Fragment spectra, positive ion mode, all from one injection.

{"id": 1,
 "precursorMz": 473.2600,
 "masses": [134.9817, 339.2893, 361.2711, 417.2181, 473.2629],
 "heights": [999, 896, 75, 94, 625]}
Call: [M+Na]+ of C22H43O7P; a weak lead is CCCCCCCCC=CCCCCCCCC(=O)OCC(O)COP(=O)(O)OC or something close to it. Confidence 0.53. tR 1123 s.
Ranked candidates for C22H43O7P [M+Na]+: 0.53 CCCCCCCCC=CCCCCCCCC(=O)OCC(O)COP(=O)(O)OC | 0.08 CCCCCCCCC=CCCCCCCCC(=O)OC(CO)COP(=O)(O)OC | 0.39 none of these
Peak assignments: 473.2629 C22H43NaO7P+ precursor | 361.2711 C21H38NaO3+ (loss of CH5O4P) | 134.9817 CH5NaO4P+

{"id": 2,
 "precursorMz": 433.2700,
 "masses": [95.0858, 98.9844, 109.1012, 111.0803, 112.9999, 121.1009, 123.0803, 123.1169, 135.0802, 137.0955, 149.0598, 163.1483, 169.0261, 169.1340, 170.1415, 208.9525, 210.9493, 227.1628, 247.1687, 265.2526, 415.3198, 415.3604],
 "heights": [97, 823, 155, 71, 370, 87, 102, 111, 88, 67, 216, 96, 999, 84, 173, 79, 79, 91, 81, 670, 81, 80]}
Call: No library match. No confident formula. By mass alone: 163.1483 C12H19+, 123.1169 C9H15+, 121.1009 C9H13+, 109.1012 C8H13+, 95.0858 C7H11+. tR 1128 s.

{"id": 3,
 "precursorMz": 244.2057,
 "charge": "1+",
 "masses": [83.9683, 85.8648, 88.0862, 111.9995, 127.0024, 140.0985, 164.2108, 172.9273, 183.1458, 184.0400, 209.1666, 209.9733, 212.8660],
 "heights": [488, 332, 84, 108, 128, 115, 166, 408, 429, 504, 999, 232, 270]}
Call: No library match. No confident formula. tR 1141 s.

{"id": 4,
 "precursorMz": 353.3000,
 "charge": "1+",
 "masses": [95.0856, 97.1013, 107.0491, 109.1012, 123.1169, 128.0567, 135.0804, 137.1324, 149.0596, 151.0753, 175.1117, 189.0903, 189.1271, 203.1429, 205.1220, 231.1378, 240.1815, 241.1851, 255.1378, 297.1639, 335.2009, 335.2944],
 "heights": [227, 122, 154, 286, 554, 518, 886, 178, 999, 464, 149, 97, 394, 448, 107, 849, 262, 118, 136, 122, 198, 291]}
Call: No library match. No confident formula. By mass alone: 137.1324 C10H17+, 123.1169 C9H15+, 109.1012 C8H13+, 97.1013 C7H13+, 95.0856 C7H11+. tR 1171 s.

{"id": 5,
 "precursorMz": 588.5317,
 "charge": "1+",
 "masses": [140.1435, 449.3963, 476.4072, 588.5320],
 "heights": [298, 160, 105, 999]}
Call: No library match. Ranked ion formulas (unconfirmed): C38H70NO3+ (score 0.78, explains 100%). If right, neutral C38H69NO3, [M+H]+. If C38H70NO3+: main product ions: 476.4072 C30H54NO3+, 449.3963 C29H53O3+, 140.1435 C9H18N+. tR 1181 s.

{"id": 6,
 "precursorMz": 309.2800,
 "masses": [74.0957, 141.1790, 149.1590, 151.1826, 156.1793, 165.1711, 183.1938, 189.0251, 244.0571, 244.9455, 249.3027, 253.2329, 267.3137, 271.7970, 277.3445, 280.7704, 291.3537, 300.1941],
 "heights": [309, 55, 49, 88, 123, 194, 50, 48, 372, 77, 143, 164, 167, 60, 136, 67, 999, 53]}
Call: Ion formula probably C20H37O2+. This scan alone may not settle the call. Some main peaks are unassigned, so the spectrum may be mixed. tR 1188 s.

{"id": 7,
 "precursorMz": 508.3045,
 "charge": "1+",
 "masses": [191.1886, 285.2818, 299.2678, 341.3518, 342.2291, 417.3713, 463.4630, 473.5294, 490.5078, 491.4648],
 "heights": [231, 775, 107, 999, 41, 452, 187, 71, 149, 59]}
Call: The ion is C31H42NO5+. This scan alone may not settle the call. Some main peaks are unassigned, so the spectrum may be mixed. tR 1194 s.

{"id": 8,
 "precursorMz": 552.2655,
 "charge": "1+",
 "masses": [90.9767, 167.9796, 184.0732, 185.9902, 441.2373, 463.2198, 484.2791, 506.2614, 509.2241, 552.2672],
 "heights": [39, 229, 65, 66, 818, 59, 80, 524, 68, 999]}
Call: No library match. No confident formula. Neutral losses: CH2O2 to 506.2614. tR 1303 s.

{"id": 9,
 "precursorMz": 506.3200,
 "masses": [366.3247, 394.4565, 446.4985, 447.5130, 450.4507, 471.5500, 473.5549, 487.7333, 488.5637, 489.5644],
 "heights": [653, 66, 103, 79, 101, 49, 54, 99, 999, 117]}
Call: Ion formula probably C25H49NO7P+. This scan alone may not settle the call. Some main peaks are unassigned, so the spectrum may be mixed. tR 1318 s.

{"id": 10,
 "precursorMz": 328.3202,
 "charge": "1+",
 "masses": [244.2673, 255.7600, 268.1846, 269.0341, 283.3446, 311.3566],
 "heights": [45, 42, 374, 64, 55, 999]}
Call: The ion is C20H42NO2+. tR 1351 s.

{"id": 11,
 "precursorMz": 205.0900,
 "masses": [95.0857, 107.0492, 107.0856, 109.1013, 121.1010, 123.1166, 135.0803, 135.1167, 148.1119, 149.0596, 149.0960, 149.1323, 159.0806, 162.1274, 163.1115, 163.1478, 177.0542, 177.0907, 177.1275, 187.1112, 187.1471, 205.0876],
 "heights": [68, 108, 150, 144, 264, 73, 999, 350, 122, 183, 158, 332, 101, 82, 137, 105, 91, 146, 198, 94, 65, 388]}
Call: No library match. No confident formula. By mass alone: 123.1166 C9H15+, 109.1013 C8H13+, 95.0857 C7H11+. tR 1380 s.

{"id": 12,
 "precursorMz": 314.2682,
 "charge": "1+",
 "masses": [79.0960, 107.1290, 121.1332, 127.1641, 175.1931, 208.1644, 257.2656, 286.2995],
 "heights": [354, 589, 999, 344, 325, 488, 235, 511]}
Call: Ion formula probably C18H36NO3+. Some main peaks are unassigned, so the spectrum may be mixed. tR 1405 s.

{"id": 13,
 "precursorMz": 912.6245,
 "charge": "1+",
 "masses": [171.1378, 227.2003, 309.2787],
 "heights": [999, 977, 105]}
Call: Ion formula probably C46H90NO16+. Confidence 0.57. tR 1486 s.
Peak assignments: 309.2787 C20H37O2+ | 227.2003 C14H27O2+ | 171.1378 C10H19O2+

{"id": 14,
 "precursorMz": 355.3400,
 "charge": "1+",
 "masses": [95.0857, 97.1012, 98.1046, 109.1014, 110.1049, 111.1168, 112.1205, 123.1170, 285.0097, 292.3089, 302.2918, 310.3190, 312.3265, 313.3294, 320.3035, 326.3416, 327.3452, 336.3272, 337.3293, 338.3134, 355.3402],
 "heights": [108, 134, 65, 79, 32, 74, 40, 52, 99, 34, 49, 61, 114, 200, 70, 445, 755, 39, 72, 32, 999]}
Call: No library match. No confident formula. Neutral losses: CO to 327.3452, C2H2O to 313.3294. By mass alone: 123.1170 C9H15+, 111.1168 C8H15+, 109.1014 C8H13+, 97.1012 C7H13+, 95.0857 C7H11+. tR 1502 s.

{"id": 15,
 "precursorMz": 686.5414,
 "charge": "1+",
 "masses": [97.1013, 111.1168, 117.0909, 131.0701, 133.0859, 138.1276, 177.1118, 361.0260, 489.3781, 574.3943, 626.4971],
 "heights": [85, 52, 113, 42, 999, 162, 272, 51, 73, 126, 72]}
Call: Ion formula probably C35H76NO11+. Confidence 0.67. tR 1507 s.
Ranked candidates for C35H72O11 [M+NH4]+: 0.40 CCCCCCCCCCCCCCCOCCOCCOCCOCCOCCOCCOCCOCCOCCOCCO | 0.60 none of these
Peak assignments: 177.1118 C8H17O4+ | 133.0859 C6H13O3+ | 131.0701 C6H11O3+ | 117.0909 C6H13O2+ | 111.1168 C8H15+ | 97.1013 C7H13+

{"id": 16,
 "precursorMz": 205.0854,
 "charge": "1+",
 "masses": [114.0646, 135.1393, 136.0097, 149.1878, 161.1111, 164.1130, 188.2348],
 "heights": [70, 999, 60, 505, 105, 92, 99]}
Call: The ion is C12H13O3+. This scan alone may not settle the call. Some main peaks are unassigned, so the spectrum may be mixed. tR 1796 s.

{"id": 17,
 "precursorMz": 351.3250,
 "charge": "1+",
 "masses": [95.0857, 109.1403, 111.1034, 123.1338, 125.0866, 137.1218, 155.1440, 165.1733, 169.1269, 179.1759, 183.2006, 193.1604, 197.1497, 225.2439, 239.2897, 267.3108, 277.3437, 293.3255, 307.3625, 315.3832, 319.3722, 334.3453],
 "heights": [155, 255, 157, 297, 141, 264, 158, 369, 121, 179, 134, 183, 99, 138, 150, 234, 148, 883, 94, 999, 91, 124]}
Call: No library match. No confident formula. By mass alone: 155.1440 C10H19O+, 95.0857 C7H11+. tR 1837 s.

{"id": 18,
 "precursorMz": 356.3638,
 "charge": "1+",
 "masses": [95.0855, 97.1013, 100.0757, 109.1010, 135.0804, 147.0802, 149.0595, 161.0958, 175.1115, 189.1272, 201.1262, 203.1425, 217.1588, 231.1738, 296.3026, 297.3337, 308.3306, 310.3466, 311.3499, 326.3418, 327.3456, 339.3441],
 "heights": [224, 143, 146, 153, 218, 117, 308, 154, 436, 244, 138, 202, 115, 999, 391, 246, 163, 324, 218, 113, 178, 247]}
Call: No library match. No confident formula. By mass alone: 109.1010 C8H13+, 97.1013 C7H13+, 95.0855 C7H11+. tR 1936 s.

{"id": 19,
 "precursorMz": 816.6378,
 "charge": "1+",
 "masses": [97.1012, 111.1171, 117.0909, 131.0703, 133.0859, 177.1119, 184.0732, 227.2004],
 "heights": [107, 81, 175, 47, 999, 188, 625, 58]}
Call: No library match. No confident formula. By mass alone: 111.1171 C8H15+, 97.1012 C7H13+. tR 1958 s.

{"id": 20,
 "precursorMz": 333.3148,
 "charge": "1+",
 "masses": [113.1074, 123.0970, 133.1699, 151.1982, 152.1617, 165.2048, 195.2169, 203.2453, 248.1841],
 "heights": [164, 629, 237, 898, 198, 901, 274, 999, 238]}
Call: The ion is C23H41O+. This scan alone may not settle the call. Some main peaks are unassigned, so the spectrum may be mixed. tR 2114 s.

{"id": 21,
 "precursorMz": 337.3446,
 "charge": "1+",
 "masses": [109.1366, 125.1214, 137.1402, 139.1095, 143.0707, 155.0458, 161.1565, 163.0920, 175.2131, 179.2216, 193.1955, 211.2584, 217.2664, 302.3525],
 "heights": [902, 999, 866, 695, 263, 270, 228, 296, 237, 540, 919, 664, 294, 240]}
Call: The ion is C23H45O+. This scan alone may not settle the call. Some main peaks are unassigned, so the spectrum may be mixed. tR 2145 s.

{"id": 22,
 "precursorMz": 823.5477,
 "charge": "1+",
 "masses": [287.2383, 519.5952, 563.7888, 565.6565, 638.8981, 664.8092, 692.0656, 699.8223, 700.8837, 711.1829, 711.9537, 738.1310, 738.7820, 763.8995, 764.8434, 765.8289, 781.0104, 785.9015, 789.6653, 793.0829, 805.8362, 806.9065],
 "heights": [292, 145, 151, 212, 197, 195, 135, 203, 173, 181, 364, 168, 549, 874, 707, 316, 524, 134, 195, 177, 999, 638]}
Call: Ion formula probably C46H80O10P+. Some main peaks are unassigned, so the spectrum may be mixed. tR 2178 s.

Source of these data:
Organism or sample type: Homo sapiens
Acquired on: LTQ Orbitrap Velos
Time: 12 h
Treatment: mock infection
Material: primary human airway epithelial cells
Method: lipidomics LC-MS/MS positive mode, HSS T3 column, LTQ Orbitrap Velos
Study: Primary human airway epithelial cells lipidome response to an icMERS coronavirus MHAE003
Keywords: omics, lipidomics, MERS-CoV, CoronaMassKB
